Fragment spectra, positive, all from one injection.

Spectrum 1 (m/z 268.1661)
Tall, 33-100%: [125.0703 [C6H9N2O+] 209.1291 [C11H17N2O2+ loss of C2H5NO]]
Medium, 8-33%: [84.0789 95.0622 110.0356 [C4H4N3O+] 144.0815 [C10H10N+] 154.0720 165.0652 [C8H9N2O2+] 181.1321 [C10H17N2O+ loss of C3H5NO2] 183.1493 [C10H19N2O+ loss of C3H3NO2] 191.1195 210.1335 211.1414 226.1573]
Interpretation: Tentative composition C13H22N3O3+. Estimated probability 0.66. Elutes at 72 s.

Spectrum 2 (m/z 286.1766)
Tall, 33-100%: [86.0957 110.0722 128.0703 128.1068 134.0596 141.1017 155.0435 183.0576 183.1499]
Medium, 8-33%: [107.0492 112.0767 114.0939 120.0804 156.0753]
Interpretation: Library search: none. Formula candidates: C13H24N3O4+, score 0.11. Small ions: 120.0804 C8H10N+, 107.0492 C7H7O+, 86.0957 C5H12N+. Often a marker: 120.0804 (phenylalanine immonium), 86.0957 (leucine or isoleucine immonium); isomers are possible. Elutes at 75 s.

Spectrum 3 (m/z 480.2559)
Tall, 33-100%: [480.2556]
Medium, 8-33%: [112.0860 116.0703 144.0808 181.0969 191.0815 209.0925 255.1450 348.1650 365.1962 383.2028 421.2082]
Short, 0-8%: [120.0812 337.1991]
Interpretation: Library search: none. Formula candidates: C20H38N3O10+, score 0.10. Small ions: 144.0808 C10H10N+, 120.0812 C8H10N+, 116.0703 C5H10NO2+, 112.0860 C5H10N3+. Often a marker: 120.0812 (phenylalanine immonium); isomers are possible. Elutes at 75 s.

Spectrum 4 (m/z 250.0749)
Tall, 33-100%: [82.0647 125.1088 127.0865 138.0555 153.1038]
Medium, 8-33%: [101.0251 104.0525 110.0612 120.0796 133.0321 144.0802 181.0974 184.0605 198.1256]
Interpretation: C9H16NO5S+; most likely C9H15NO5S as [M+H]+. No structure assigned. Some main peaks are unassigned, so the spectrum may be mixed. Elutes at 75 s.

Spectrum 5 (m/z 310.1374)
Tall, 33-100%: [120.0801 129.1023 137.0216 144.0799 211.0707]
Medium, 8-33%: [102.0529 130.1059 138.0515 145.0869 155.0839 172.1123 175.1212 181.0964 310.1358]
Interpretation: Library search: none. No formula scored well. Small ions: 172.1123 C12H14N+, 144.0799 C10H10N+, 129.1023 C6H13N2O+, 120.0801 C8H10N+. Often a marker: 120.0801 (phenylalanine immonium); isomers are possible. Elutes at 76 s.

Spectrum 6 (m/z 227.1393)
Tall, 33-100%: [86.0583 112.1119 [C7H14N+] 113.1079 [C6H13N2+] 114.0904 [C6H12NO+] 116.0697 [C5H10NO2+] 121.0748 [C7H9N2+] 122.0838 [C7H10N2+•] 133.0764 [C8H9N2+ loss of C3H10O3] 135.0916 [C8H11N2+ loss of C3H8O3] 137.1084 141.1024 [C7H13N2O+ loss of C4H6O2] 153.1020 [C8H13N2O+ loss of C3H6O2] 162.1082 210.0760]
Interpretation: Tentative composition C11H19N2O3+. Estimated probability 0.53. Elutes at 76 s.

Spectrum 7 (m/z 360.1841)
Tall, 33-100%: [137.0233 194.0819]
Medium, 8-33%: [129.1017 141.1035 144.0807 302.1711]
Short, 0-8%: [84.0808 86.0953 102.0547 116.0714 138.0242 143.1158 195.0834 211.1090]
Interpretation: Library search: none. No formula scored well. Small ions: 144.0807 C10H10N+, 102.0547 C4H8NO2+, 86.0953 C5H12N+, 84.0808 C5H10N+. Elutes at 77 s.

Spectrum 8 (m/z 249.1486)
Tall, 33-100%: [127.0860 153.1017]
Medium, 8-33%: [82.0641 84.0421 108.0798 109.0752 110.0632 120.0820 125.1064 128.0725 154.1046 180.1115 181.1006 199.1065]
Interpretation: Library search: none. No formula scored well. Small ions: 125.1064 C7H13N2+, 82.0641 C5H8N+. Elutes at 79 s.

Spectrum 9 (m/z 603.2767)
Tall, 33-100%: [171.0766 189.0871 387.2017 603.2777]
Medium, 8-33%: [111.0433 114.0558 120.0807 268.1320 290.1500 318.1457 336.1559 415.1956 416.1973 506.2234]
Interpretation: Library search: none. No formula scored well. Small ions: 120.0807 C8H10N+. Often a marker: 120.0807 (phenylalanine immonium); isomers are possible. Elutes at 79 s.

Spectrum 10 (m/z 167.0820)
Tall, 33-100%: [103.0544 108.0669 120.0804 121.0760 [C7H9N2+ loss of CH2O2] 122.0832 [C7H10N2+•]]
Medium, 8-33%: [84.9582 91.0549 [C7H7+ loss of CH4N2O2] 93.0437 [C5H5N2+ loss of C3H6O2] 104.0561 107.0599 [C6H7N2+ loss of C2H4O2] 119.0746 123.0900 139.1231 167.0825 [C8H11N2O2+ (precursor)]]
Interpretation: C8H11N2O2+; most likely C8H10N2O2 as [M+H]+. No structure assigned. Estimated probability 0.83. Elutes at 80 s.

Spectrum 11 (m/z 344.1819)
Tall, 33-100%: [86.0968 [C5H12N+] 116.0707 [C5H10NO2+] 120.0797 [C8H10N+] 128.1092 129.1017 [C6H13N2O+] 144.0786 155.0814 [C7H11N2O2+] 156.1020 [C8H14NO2+] 168.1020 [C9H14NO2+] 172.1153 172.1437 [C8H18N3O+] 191.0702 201.1235 [C9H17N2O3+] 284.1384]
Interpretation: Tentative composition C15H26N3O6+. This spectrum alone may not be enough to confirm it. Estimated probability 0.51. Elutes at 80 s.

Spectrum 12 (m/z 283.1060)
Tall, 33-100%: [119.0480 [C8H7O+] 120.0798 [C8H10N+] 136.0762 [C8H10NO+]]
Medium, 8-33%: [85.0300 123.0425 127.0860 [C6H11N2O+] 137.0761 141.1006 152.0698 [C8H10NO2+] 171.0552 [C10H7N2O+] 172.0776 182.0797 [C9H12NO3+] 183.0587 218.0775 [C10H13NNaO3+ loss of C4H3N]]
Interpretation: [M+Na]+ of C14H16N2O3; probably cyclo(tyrosyl-prolyl), O=C1NC(Cc2ccc(O)cc2)C(=O)N2CCCC12 or a near isomer. Class: Carboxylic acids and derivatives. This ion alone may not settle the call. Estimated probability 0.81. Elutes at 83 s.

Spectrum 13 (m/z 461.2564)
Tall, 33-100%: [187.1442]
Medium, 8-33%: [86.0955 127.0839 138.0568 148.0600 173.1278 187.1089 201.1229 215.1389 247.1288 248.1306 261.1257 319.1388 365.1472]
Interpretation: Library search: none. No formula scored well. Small ions: 86.0955 C5H12N+. Often a marker: 86.0955 (leucine or isoleucine immonium); isomers are possible. Elutes at 85 s.

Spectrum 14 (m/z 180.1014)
Tall, 33-100%: [103.0542 [C8H7+ loss of C2H7NO2] 120.0803 [C8H10N+ loss of C2H4O2]]
Medium, 8-33%: [84.0829 91.0544 [C7H7+ loss of C3H7NO2] 93.0673 104.0570 105.0700 [C8H9+ loss of C2H5NO2] 107.0471 110.0710 113.9633 121.0645 [C8H9O+ loss of C2H5NO] 121.0840 123.0893 136.0755 [C8H10NO+ loss of C2H4O]]
Interpretation: C10H14NO2+; most likely C10H13NO2 as [M+H]+. No structure assigned. Estimated probability 0.78. Elutes at 87 s.

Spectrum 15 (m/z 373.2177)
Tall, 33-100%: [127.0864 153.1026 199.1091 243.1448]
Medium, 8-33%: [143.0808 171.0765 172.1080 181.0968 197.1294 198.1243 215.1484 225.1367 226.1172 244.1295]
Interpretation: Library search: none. No formula scored well. Small ions: 153.1026 C8H13N2O+, 143.0808 C6H11N2O2+. Elutes at 92 s.

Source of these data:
The study covers: Staphylococcus aureus, Staphylococcus haemolyticus, Acinetobacter pittii, Pantoea conspicua
Acquired on: maXis
Material: bacterial isolate extract
Extract: 50% methanol
Method: C18 reversed phase, positive mode, maXis Impact
Data set: Metabolome vs Metagenome Project
MassIVE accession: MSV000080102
